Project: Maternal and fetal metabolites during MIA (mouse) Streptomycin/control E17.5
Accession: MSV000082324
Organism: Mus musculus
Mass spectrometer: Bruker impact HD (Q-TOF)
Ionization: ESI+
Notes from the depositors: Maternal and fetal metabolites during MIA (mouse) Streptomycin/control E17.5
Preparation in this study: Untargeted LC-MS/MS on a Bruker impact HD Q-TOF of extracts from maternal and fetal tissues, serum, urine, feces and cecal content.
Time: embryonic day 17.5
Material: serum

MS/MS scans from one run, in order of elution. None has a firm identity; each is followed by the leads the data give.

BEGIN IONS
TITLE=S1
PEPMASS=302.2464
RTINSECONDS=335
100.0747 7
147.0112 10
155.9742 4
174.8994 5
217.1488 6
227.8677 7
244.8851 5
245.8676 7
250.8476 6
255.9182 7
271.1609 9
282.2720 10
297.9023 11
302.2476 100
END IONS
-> Tentative composition C18H33NNaO+. This ion alone may not settle the call.

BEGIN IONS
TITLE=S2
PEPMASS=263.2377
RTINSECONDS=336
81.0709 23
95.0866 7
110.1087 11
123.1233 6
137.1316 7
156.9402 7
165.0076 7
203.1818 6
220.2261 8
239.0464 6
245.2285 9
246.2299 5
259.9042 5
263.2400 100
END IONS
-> Ion formula C18H31O+; adduct and structure open.

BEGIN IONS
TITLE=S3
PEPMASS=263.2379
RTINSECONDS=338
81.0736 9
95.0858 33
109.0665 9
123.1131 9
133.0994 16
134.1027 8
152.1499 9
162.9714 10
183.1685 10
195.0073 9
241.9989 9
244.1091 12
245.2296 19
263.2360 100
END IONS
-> Ion formula C18H31O+; adduct and structure open.

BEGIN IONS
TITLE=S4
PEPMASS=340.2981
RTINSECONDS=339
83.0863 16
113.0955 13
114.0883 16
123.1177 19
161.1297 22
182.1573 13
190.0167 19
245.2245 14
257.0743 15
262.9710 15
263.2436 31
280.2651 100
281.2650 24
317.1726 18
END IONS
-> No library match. No confident formula.

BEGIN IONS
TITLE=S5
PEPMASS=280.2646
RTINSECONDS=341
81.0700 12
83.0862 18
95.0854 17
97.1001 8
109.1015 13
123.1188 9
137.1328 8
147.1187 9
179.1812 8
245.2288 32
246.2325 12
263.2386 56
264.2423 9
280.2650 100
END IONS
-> Tentatively the lipid FA 18:2 amide (C18H33NO, [M+H]+).
Annotated peaks: 81.0700: C6H9+; 83.0862: C6H11+; 95.0854: C7H11+; 109.1015: C8H13+; 137.1328: C10H17+; 179.1812: C13H23+; 245.2288: C18H29+ (H2O + NH3 lost); 263.2386: C18H31O+ (NH3 lost); 280.2650: C18H34NO+ precursor

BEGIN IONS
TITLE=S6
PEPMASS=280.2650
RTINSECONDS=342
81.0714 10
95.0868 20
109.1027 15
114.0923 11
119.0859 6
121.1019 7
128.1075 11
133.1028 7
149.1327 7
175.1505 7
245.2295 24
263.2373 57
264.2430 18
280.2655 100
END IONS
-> Probably FA 18:2 amide, C18H33NO, as [M+H]+.
Annotated peaks: 81.0714: C6H9+; 95.0868: C7H11+; 109.1027: C8H13+; 114.0923: C6H12NO+; 119.0859: C9H11+; 121.1019: C9H13+; 128.1075: C7H14NO+; 133.1028: C10H13+; 149.1327: C11H17+; 263.2373: C18H31O+ (NH3 lost); 280.2655: C18H34NO+ precursor

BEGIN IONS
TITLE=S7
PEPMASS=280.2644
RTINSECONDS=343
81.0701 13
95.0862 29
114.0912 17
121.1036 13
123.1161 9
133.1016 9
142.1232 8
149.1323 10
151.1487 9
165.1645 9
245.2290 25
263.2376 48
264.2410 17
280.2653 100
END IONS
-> Probably FA 18:2 amide, C18H33NO, as [M+H]+.
Annotated peaks: 81.0701: C6H9+; 95.0862: C7H11+; 114.0912: C6H12NO+; 123.1161: C9H15+; 133.1016: C10H13+; 142.1232: C8H16NO+; 149.1323: C11H17+; 151.1487: C11H19+; 165.1645: C12H21+; 263.2376: C18H31O+ (NH3 lost); 280.2653: C18H34NO+ precursor

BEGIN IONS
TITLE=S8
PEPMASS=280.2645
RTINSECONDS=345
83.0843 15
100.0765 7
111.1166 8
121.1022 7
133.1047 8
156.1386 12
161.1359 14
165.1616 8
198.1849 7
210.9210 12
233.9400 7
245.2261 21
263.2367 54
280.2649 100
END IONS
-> Tentatively the lipid FA 18:2 amide (C18H33NO, [M+H]+).
Annotated peaks: 100.0765: C5H10NO+; 111.1166: C8H15+; 121.1022: C9H13+; 156.1386: C9H18NO+; 198.1849: C12H24NO+ (C6H10 lost); 245.2261: C18H29+ (H2O + NH3 lost); 263.2367: C18H31O+ (NH3 lost); 280.2649: C18H34NO+ precursor

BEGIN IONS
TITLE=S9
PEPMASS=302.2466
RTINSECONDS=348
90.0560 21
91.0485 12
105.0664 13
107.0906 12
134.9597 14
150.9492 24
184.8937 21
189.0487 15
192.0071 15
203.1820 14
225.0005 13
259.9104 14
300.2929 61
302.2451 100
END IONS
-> Ion formula C18H33NNaO+; adduct and structure open. This ion alone may not settle the call. Much of the strong signal is not assigned to this ion.

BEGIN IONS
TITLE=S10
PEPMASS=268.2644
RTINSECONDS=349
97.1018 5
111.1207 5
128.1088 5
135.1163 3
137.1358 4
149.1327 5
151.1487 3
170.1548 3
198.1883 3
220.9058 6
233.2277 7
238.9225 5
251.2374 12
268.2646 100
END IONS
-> Tentatively the lipid FA 17:1 amide (C17H33NO, [M+H]+).

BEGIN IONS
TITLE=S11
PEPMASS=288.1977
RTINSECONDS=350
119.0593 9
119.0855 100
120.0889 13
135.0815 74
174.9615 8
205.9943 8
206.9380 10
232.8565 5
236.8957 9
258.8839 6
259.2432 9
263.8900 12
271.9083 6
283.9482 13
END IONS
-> Tentative composition C18H26NO2+.
Annotated peaks: 119.0855: C9H11+; 135.0815: C9H11O+

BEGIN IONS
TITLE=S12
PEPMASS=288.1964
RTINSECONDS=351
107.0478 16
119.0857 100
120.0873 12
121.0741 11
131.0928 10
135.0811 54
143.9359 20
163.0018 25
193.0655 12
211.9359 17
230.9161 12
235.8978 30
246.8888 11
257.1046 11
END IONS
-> Ion formula C18H26NO2+; adduct and structure open. Much of the strong signal is not assigned to this ion.

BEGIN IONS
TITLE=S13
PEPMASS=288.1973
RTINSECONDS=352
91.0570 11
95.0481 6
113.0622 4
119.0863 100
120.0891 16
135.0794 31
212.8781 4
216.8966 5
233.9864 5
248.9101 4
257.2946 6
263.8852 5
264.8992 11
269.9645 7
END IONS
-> Ion formula C18H26NO2+; adduct and structure open. This scan alone may not settle the call.
Annotated peaks: 95.0481: C6H7O+; 119.0863: C9H11+

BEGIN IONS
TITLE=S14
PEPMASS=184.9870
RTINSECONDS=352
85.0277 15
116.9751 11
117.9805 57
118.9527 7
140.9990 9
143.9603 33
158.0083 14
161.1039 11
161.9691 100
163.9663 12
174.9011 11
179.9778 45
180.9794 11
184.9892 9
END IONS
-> Reads as inorganic or metal-containing ion.

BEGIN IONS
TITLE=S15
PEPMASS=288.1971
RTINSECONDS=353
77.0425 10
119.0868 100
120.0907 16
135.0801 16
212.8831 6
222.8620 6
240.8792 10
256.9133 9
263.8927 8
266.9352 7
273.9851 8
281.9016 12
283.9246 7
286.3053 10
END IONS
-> Tentative composition C18H26NO2+.
Annotated peaks: 119.0868: C9H11+; 135.0801: C9H11O+

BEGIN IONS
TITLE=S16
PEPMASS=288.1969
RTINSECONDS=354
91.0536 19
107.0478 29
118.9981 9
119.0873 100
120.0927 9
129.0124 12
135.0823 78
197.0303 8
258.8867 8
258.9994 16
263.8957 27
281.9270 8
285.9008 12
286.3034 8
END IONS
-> Tentative composition C18H26NO2+. This scan alone may not settle the call. Much of the strong signal is not assigned to this ion.

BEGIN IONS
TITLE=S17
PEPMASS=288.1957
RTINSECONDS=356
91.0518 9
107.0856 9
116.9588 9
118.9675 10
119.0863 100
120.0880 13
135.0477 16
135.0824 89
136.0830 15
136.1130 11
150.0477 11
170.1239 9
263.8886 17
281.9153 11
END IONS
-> Tentative composition C18H26NO2+. Much of the strong signal is not assigned to this ion.

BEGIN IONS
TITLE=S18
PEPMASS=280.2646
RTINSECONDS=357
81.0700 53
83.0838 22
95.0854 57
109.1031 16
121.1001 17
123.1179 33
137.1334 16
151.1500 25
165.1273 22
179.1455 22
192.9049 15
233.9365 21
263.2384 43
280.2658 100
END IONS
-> Tentatively the lipid FA 18:2 amide (C18H33NO, [M+H]+).

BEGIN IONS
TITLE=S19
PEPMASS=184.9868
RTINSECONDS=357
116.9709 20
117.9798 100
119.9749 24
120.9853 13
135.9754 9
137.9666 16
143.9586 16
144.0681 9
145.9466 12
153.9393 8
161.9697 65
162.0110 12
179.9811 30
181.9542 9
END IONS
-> Reads as inorganic or metal-containing ion.

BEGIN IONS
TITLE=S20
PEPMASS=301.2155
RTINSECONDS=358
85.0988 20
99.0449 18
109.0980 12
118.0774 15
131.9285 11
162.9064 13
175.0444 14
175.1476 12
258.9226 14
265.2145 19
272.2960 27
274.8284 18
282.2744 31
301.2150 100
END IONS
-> Ion formula C18H30NaO2+; adduct and structure open. This ion alone may not settle the call.

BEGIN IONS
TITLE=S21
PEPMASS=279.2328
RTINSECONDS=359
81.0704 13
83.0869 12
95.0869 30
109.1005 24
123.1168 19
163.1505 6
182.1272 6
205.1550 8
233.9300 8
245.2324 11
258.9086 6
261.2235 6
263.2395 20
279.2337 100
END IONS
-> Ion formula C18H31O2+; adduct and structure open.

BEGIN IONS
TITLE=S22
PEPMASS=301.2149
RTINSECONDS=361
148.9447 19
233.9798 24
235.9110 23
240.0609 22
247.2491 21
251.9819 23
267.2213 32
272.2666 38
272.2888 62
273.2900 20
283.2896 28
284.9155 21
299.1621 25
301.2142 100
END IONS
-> Ion formula C18H30NaO2+; adduct and structure open. This ion alone may not settle the call.

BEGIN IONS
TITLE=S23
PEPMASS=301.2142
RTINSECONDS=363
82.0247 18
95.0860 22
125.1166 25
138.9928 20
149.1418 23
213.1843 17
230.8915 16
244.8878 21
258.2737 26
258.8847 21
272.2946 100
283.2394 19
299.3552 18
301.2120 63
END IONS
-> Ion formula C18H30NaO2+; adduct and structure open. This ion alone may not settle the call.

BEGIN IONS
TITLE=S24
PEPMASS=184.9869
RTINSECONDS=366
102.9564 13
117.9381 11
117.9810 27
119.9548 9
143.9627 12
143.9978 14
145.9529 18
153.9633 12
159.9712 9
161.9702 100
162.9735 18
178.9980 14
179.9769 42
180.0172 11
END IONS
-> Reads as inorganic or metal-containing ion. This scan alone may not settle the call.

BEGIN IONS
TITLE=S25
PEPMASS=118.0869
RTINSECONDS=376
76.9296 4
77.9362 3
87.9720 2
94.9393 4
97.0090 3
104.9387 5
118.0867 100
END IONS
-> Reads as inorganic or metal-containing ion.

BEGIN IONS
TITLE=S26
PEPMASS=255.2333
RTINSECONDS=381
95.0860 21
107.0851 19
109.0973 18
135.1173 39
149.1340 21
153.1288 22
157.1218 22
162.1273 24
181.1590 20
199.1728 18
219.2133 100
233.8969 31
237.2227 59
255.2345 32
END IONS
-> Ion formula C16H31O2+; adduct and structure open.

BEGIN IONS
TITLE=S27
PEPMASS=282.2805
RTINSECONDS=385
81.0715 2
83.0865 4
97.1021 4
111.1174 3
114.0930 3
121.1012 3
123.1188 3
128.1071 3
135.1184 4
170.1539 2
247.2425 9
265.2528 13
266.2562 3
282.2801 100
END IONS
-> Tentatively the lipid FA 18:1 amide (C18H35NO, [M+H]+).
Annotated peaks: 83.0865: C6H11+; 97.1021: C7H13+; 111.1174: C8H15+; 121.1012: C9H13+; 128.1071: C7H14NO+; 135.1184: C10H15+; 170.1539: C10H20NO+; 247.2425: C18H31+ (H2O + NH3 lost); 265.2528: C18H33O+ (NH3 lost); 282.2801: C18H36NO+ precursor

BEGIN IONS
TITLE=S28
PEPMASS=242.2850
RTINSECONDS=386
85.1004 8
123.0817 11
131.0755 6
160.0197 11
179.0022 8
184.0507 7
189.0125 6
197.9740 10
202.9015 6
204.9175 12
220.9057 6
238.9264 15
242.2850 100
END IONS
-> Tentative composition C16H36N+.

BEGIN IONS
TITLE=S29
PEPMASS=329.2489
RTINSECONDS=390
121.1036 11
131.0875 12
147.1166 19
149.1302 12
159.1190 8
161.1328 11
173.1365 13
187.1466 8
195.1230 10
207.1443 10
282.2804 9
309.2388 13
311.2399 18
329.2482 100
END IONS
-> Ion formula C22H33O2+; adduct and structure open.
